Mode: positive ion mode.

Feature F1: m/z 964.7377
strong (>30%): 259.2421 [C19H31+] 189.1639 [C14H21+] 177.1639 [C13H21+] 173.1326 [C13H17+]
medium (5-30%): 643.4752 [C46H61NO+•] 291.2316 [C19H31O2+] 149.1324 [C11H17+] 135.1168 [C10H15+] 131.0856 [C10H11+] 121.1011 [C9H13+] 109.1012 [C8H13+] 107.0855 [C8H11+] 95.0853 [C7H11+] 93.0697 [C7H9+]
weak (<5%): 879.7370 647.4963 357.2426 185.1316 [C14H17+] 165.1283 163.1473 [C12H19+] 145.1013 [C11H13+] 133.1009 [C10H13+] 123.1167 119.0854 117.0700 [C9H9+] 105.0701 [C8H9+] 97.1012 [C7H13+] 91.0540 [C7H7+]
Which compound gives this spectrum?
Ion formula probably C63H98NO6+. Elutes at 4246 s.

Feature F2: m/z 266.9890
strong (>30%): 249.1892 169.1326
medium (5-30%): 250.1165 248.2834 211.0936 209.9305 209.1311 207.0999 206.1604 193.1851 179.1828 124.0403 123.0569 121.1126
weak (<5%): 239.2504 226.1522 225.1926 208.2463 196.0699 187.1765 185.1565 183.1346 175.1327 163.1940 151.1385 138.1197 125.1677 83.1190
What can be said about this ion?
Reads as inorganic or metal-containing ion. This scan alone may not settle the call. Elutes at 4264 s.

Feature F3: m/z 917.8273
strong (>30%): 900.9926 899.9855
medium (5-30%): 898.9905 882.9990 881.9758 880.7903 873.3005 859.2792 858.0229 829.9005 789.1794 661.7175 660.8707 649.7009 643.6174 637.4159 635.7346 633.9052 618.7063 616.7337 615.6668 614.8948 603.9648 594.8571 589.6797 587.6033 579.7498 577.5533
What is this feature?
Ion formula probably C57H109N2O6+. This scan alone may not settle the call. Elutes at 4277 s.

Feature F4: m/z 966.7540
strong (>30%): 645.5594 [C45H73O2+]
medium (5-30%): 949.8948 665.5774 649.5670 643.5320 619.5960 259.1866
weak (<5%): 949.1082 881.8523 667.6338 653.6677
Which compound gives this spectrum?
Ion formula probably C63H100NO6+. Elutes at 4293 s.

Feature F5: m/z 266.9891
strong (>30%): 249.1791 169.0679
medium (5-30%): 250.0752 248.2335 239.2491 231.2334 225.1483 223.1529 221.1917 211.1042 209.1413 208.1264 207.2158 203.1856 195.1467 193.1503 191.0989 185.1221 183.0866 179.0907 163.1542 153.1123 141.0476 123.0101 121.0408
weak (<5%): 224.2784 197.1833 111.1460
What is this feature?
Reads as inorganic or metal-containing ion. This scan alone may not settle the call. Elutes at 4336 s.

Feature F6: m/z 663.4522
strong (>30%): 551.3285 [C34H48O4P+] 495.2656 [C30H40O4P+]
medium (5-30%): 607.3907 [C38H56O4P+ loss of C4H8] 439.2030 [C26H32O4P+]
Annotation?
[M+H]+ of C42H63O4P; probably Tris(2,4-di-tert-butylphenyl)phosphate, CC(C)(C)c1ccc(OP(=O)(Oc2ccc(C(C)(C)C)cc2C(C)(C)C)Oc2ccc(C(C)(C)C)cc2C(C)(C)C)c(C(C)(C)C)c1 or a near isomer. Elutes at 4336 s.
Structure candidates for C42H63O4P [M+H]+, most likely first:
- Tris(2,4-di-tert-butylphenyl)phosphate, CC(C)(C)c1ccc(OP(=O)(Oc2ccc(C(C)(C)C)cc2C(C)(C)C)Oc2ccc(C(C)(C)C)cc2C(C)(C)C)c(C(C)(C)C)c1 (40%)
- tris(3,5-ditert-butylphenyl) phosphate, CC(C)(C)c1cc(OP(=O)(Oc2cc(C(C)(C)C)cc(C(C)(C)C)c2)Oc2cc(C(C)(C)C)cc(C(C)(C)C)c2)cc(C(C)(C)C)c1 (4%)
- other (56%)

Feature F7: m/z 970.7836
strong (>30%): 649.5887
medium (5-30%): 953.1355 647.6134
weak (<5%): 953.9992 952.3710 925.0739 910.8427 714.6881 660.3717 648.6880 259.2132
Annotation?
Ion formula probably C63H104NO6+. Elutes at 4373 s.

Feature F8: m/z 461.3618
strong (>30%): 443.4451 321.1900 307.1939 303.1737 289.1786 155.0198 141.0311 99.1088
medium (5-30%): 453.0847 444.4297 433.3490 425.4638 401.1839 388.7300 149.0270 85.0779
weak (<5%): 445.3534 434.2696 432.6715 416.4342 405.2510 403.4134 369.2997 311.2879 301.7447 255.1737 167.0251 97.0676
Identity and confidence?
Likely formula C29H48O4 ([M+H]+, ion C29H49O4+). Some main peaks are unassigned, so the spectrum may be mixed. Elutes at 4397 s.

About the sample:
Organism or sample type: Homo sapiens
Acquired on: LTQ Orbitrap Velos
Material: Calu-3 2B4 cells
Time: 12 hours
Treatment: icMERS-CoV infection
Method: lipidomics, positive mode
Dataset: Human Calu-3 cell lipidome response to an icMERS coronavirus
